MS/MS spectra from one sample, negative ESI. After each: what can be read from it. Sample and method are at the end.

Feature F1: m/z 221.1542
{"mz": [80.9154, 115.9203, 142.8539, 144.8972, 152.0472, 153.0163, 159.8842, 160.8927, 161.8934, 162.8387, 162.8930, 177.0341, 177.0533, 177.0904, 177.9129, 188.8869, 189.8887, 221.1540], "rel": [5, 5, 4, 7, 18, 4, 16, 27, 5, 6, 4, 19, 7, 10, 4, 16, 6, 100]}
Tentative composition C14H21O2-. Possibly formed in the source. The spectrum may be mixed. RT = 17.5 min CE 25.

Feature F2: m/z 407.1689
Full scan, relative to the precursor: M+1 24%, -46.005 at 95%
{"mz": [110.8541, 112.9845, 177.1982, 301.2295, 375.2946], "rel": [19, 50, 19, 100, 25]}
Ion formula C19H26F3O6-; adduct and structure open. Another ion of the same compound would help confirm this. Much of the strong signal is not assigned to this ion. RT = 17.5 min CE 25.

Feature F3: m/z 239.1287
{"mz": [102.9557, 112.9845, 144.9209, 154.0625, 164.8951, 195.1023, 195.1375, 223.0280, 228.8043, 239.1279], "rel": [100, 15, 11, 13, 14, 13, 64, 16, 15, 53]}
Tentative composition C13H19O4-. Another ion of the same compound would help confirm this. The spectrum may be mixed. RT = 17.5 min CE 25.

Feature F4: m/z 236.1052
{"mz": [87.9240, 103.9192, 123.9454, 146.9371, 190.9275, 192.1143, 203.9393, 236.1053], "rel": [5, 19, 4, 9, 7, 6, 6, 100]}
Likely inorganic or metal-containing ion. The spectrum may be mixed. RT = 17.5 min CE 25.

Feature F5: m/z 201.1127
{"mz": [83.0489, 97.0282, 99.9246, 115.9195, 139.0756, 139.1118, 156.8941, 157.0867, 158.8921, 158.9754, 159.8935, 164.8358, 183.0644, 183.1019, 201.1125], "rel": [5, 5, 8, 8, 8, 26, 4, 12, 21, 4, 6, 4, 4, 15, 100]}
Tentative composition C10H17O4-. This scan alone may not settle the call. The spectrum may be mixed. RT = 17.6 min CE 25.

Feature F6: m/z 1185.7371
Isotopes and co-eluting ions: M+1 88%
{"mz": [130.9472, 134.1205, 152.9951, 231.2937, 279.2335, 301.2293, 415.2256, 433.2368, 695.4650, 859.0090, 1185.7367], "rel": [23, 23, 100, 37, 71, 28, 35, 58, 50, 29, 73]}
Likely formula C63H112O16P2 ([M-H]-, ion C63H111O16P2-). RT = 17.6 min CE 25.
Peak assignments: m/z 152.9951 C3H6O5P-; m/z 279.2335 C18H31O2-; m/z 415.2256 C21H36O6P-; m/z 695.4650 C39H68O8P-; m/z 1185.7367 C63H111O16P2- precursor
Candidates for C63H112O16P2 [M-H]-, with the chance of each: CCCCCC=CCC=CCCCCCCCC(=O)OCC(O)COP(=O)(O)OCC(O)COP(=O)(O)OCC(COC(=O)CCCCCCCC=CCC=CCCCCC)OC(=O)CCCCCCCC=CCC=CCCCCC, p=0.30; 1,2,2'-trilinoleoyl-,1'-monolysocardiolipin, CCCCCC=CCC=CCCCCCCCC(=O)OCC(COP(=O)(O)OCC(O)COP(=O)(O)OCC(CO)OC(=O)CCCCCCCC=CCC=CCCCCC)OC(=O)CCCCCCCC=CCC=CCCCCC, p=0.15; none of these, p=0.55

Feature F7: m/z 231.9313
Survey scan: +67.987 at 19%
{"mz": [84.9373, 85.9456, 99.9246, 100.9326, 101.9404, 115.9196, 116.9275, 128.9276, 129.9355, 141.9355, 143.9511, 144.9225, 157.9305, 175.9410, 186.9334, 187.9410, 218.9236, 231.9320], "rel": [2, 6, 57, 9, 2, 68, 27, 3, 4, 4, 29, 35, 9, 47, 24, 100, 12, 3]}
Likely inorganic or metal-containing ion. RT = 17.6 min CE 25.

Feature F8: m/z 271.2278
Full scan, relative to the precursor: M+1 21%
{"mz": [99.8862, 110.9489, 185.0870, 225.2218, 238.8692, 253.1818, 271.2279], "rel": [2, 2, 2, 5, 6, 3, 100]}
Ion formula C16H31O3-; adduct and structure open. This scan alone may not settle the call. RT = 17.6 min CE 25.

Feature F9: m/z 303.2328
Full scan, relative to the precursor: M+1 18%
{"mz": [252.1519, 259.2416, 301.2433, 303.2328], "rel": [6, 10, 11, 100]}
Tentative composition C20H31O2-. This scan alone may not settle the call. RT = 17.6 min CE 25.

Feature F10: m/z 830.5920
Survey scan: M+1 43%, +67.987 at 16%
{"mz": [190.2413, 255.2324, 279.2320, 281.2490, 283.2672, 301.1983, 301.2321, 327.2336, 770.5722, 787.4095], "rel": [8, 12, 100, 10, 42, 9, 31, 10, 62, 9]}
Likely formula C44H84NO8P ([M+HCOO]-, ion C45H85NO10P-). RT = 17.6 min CE 25.

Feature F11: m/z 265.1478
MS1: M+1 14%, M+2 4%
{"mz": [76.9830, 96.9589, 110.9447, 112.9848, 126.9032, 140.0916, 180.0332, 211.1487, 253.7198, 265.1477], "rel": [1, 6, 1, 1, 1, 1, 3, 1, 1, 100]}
Tentative composition C12H25O4S-. This scan alone may not settle the call. RT = 17.6 min CE 25.

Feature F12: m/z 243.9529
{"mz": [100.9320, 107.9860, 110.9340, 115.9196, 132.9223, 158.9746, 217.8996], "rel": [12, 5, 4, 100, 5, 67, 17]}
Likely inorganic or metal-containing ion. RT = 17.6 min CE 25.

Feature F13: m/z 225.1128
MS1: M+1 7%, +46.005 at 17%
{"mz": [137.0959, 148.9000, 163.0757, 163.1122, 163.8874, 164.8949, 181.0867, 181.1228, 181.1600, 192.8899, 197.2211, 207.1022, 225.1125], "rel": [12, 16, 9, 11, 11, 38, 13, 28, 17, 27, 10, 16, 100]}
Losses from the precursor: H2O to 207.1022, CO2 to 181.1228. Formula: undetermined. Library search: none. RT = 17.6 min CE 25.

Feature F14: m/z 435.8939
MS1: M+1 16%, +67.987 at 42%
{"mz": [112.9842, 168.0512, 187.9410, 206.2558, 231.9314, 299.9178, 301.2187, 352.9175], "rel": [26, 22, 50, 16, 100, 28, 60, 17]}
Likely inorganic or metal-containing ion. RT = 17.6 min CE 25.

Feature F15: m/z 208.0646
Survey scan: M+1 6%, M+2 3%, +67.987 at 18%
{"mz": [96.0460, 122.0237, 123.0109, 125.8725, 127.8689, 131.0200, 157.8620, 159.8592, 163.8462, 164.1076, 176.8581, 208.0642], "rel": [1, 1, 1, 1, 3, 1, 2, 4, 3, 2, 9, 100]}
Likely inorganic or metal-containing ion. RT = 17.6 min CE 25.

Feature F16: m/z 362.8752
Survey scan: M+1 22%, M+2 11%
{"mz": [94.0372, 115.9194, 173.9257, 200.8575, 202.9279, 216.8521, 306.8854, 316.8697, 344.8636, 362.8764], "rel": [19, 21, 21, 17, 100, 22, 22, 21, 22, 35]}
Likely inorganic or metal-containing ion. RT = 17.6 min CE 25.

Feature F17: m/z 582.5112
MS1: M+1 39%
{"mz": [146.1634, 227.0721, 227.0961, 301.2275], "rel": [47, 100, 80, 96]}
Tentative composition C35H68NO5-. This scan alone may not settle the call. RT = 17.6 min CE 25.

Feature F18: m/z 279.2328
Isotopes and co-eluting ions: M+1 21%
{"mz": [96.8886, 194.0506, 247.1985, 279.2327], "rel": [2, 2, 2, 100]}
Tentative composition C18H31O2-. Possibly formed in the source. RT = 17.6 min CE 25.

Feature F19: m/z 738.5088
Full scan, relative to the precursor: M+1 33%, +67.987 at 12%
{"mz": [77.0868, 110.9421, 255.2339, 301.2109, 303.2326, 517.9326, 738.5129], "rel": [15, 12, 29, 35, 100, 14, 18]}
Ion formula C41H73NO8P-; adduct and structure open. This scan alone may not settle the call. RT = 17.6 min CE 25.

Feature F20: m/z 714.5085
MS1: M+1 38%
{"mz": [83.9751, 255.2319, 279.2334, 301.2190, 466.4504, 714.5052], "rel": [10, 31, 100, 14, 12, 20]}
Likely formula C39H74NO8P ([M-H]-, ion C39H73NO8P-). Class: Glycerophospholipids. RT = 17.6 min CE 25.
Peak assignments: m/z 255.2319 C16H31O2-; m/z 279.2334 C18H31O2-; m/z 714.5052 C39H73NO8P- precursor

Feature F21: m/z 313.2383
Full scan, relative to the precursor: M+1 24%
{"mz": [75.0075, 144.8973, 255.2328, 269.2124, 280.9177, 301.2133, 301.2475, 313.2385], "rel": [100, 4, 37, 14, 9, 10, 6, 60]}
Likely formula C18H34O4 ([M-H]-, ion C18H33O4-). RT = 17.7 min CE 25.

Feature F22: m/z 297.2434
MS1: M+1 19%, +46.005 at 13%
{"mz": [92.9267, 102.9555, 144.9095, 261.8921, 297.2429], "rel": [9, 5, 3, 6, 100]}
Tentative composition C18H33O3-. This scan alone may not settle the call. RT = 17.7 min CE 25.

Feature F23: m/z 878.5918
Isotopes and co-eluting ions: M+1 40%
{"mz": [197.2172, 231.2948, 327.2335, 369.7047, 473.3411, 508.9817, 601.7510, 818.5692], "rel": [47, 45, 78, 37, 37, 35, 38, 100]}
Tentative composition C49H85NO10P-. RT = 17.7 min CE 25.
Peak assignments: m/z 327.2335 C22H31O2-; m/z 818.5692 C47H81NO8P- (loss of C2H4O2)

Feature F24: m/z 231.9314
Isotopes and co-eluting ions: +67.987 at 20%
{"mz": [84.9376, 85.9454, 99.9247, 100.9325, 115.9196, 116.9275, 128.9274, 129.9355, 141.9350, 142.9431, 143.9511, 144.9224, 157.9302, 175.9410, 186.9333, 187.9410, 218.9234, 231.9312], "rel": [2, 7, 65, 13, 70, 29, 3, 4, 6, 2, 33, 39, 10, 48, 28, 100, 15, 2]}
Likely inorganic or metal-containing ion. RT = 17.7 min CE 25.

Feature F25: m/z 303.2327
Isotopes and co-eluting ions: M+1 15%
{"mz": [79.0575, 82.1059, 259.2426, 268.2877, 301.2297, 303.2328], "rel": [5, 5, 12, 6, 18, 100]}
Ion formula C20H31O2-; adduct and structure open. This scan alone may not settle the call. RT = 17.7 min CE 25.

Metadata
Organism or sample type: Mus musculus
Instrument: Thermo Q Exactive Plus Orbitrap
This injection: treatment: 24 h fasting, no NAC; material: liver; method: negative mode, reversed phase C18; genotype: wild type; chromatography: Reversed phase; ACQUITY UPLC CSH C18 (100 x 2.1mm,1.7um)
Project: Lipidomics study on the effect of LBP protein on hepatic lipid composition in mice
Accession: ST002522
